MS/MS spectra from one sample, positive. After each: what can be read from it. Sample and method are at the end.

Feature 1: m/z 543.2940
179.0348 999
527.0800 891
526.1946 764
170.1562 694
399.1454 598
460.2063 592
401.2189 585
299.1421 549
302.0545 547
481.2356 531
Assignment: Main product ions: 401.2189 C20H33O8+, 179.0348 C9H7O4+. Ion formula probably C29H44NaO8+. RT = 4.1 min

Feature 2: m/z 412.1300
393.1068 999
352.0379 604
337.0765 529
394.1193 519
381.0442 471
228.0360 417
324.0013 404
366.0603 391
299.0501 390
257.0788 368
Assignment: Neutral losses: H2O to 394.1193. RT = 4.1 min

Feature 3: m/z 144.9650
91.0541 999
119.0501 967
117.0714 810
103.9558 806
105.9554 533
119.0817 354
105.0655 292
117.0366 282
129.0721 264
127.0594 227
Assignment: Unassigned. RT = 4.1 min

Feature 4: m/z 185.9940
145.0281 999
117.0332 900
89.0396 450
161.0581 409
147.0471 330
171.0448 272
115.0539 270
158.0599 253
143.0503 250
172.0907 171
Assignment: No annotation. RT = 4.1 min

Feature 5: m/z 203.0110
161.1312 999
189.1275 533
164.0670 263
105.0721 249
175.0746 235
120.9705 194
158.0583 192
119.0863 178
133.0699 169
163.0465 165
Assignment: Unknown. RT = 4.1 min

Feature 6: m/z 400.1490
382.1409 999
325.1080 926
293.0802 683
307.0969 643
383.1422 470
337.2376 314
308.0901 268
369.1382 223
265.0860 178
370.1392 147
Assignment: Neutral losses: CH2O to 370.1392. RT = 4.2 min

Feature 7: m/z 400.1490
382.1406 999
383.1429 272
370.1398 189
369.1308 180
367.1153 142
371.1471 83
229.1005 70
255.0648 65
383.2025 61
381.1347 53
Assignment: Ion formula probably C24H22N3OS+. RT = 4.2 min

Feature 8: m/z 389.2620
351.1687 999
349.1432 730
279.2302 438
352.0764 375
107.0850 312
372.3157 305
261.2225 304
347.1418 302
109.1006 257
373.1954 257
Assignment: Small ions: 107.0850 C8H11+. RT = 4.2 min

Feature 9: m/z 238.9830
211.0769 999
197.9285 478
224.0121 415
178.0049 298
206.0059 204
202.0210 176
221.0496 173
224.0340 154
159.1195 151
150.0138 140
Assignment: Unknown. RT = 4.2 min

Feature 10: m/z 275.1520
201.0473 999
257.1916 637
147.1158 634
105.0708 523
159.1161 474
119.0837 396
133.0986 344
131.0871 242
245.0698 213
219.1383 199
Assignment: Small ions: 105.0708 C8H9+. RT = 4.2 min

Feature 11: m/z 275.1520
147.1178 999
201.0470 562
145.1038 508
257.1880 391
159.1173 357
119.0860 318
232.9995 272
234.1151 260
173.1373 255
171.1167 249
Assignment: Small ions: 159.1173 C12H15+, 147.1178 C11H15+, 119.0860 C9H11+. RT = 4.2 min

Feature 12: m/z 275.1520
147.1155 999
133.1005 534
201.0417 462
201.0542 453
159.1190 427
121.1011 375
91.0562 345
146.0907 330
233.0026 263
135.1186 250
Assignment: Small ions: 121.1011 C9H13+. RT = 4.3 min

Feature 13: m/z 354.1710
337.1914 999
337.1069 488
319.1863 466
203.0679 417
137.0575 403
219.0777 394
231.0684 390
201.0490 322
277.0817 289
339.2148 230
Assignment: Ion formula probably C21H24NO4+. RT = 4.3 min

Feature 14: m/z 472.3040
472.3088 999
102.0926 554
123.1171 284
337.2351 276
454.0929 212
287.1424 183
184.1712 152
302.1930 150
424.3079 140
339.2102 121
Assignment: Small ions: 123.1171 C9H15+. RT = 4.3 min

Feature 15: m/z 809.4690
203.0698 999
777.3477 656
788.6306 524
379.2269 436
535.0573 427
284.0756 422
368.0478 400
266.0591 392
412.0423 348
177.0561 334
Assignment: Fragments: 379.2269 C25H31O3+, 203.0698 C12H11O3+. Ion formula probably C43H69O14+. RT = 4.3 min

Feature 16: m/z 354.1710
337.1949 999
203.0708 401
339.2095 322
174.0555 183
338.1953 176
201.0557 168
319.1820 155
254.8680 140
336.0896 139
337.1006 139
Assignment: Fragments: 203.0708 C12H11O3+, 201.0557 C12H9O3+, 174.0555 C10H8NO2+. Ion formula probably C21H24NO4+. RT = 4.3 min

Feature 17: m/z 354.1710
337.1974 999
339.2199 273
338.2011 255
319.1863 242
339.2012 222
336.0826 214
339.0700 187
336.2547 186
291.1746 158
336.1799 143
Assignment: Ion formula probably C21H24NO4+. RT = 4.3 min

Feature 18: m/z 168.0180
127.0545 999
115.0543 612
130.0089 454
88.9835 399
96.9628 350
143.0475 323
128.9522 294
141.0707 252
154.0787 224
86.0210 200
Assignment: No confident match or formula. RT = 4.4 min

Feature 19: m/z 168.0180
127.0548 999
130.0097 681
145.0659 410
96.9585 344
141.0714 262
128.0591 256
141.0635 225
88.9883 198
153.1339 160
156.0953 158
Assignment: Unknown. RT = 4.4 min

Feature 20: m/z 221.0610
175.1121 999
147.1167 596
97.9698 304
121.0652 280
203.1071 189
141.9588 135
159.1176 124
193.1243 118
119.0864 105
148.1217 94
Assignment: No annotation. RT = 4.4 min

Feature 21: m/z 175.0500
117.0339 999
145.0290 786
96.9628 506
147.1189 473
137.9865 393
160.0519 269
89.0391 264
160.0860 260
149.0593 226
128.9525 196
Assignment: Small ions: 89.0391 C7H5+. RT = 4.4 min

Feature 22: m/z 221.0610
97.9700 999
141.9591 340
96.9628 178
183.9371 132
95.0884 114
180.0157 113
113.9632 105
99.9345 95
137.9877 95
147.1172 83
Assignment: No annotation. RT = 4.4 min

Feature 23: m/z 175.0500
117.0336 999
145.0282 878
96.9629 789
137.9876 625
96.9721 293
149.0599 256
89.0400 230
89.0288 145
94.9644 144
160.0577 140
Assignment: No confident match or formula. RT = 4.4 min

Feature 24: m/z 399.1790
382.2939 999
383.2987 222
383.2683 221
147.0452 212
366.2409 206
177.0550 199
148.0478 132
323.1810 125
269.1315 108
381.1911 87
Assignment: Fragment formulas: 177.0550 C10H9O3+, 147.0452 C9H7O2+. Ion formula probably C21H28NaO6+. RT = 4.5 min

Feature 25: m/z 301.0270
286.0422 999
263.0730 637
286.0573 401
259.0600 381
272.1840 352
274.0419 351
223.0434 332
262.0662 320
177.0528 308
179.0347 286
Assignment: Not annotated. RT = 4.5 min

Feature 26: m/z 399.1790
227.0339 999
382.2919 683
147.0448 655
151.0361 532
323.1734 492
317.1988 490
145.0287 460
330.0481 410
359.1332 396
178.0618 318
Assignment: Assigned ions: 151.0361 C6H8NaO3+, 147.0448 C9H7O2+, 145.0287 C9H5O2+. Ion formula probably C21H28NaO6+. RT = 4.5 min

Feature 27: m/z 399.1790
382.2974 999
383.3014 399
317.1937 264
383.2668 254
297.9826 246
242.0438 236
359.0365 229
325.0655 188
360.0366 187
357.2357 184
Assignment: Ion formula probably C21H28NaO6+. This scan alone may not settle the call. Some main peaks are unassigned, so the spectrum may be mixed. RT = 4.5 min

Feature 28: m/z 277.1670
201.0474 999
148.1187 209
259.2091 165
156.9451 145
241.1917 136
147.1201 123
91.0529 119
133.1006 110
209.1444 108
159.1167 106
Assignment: Small ions: 159.1167 C12H15+. RT = 4.5 min

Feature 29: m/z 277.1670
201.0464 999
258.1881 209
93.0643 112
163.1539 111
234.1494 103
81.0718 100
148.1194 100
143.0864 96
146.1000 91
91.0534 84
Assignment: Small ions: 143.0864 C11H11+. RT = 4.5 min

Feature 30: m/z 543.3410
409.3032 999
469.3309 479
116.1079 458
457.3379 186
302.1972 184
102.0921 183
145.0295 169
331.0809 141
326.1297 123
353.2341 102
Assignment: Small ions: 116.1079 C6H14NO+, 102.0921 C5H12NO+. RT = 4.6 min

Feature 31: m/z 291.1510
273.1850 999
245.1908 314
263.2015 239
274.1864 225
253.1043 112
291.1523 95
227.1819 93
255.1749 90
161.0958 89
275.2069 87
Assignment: No annotation. RT = 4.6 min

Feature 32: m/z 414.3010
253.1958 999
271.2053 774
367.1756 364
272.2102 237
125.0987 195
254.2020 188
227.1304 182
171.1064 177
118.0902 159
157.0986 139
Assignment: Main product ions: 271.2053 C19H27O+, 253.1958 C19H25+. C26H40NO3+; most likely C26H39NO3 as [M+H]+. No structure assigned. Confidence 0.72. RT = 4.6 min

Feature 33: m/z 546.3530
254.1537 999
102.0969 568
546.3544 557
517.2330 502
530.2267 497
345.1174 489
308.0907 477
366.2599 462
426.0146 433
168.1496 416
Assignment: Small ions: 168.1496 C9H18N3+. RT = 4.6 min

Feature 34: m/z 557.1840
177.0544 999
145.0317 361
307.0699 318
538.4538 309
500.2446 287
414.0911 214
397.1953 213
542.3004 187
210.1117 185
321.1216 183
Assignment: Formula candidates: C28H28F3N4O3S+ (63% of fragment height). RT = 4.6 min

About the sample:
Species: Lecanicillium psalliotae
MS platform: Xevo TQ MS
Study design: Pure cultures of the hyperparasitic fungus Lecanicillium psalliotae were grown on different solid substrates (oats, brown rice, white rice, coffee) to compare their metabolite profiles. Runs include blanks and a pooled QC.
Medium: oats
Strain: H35
Dataset: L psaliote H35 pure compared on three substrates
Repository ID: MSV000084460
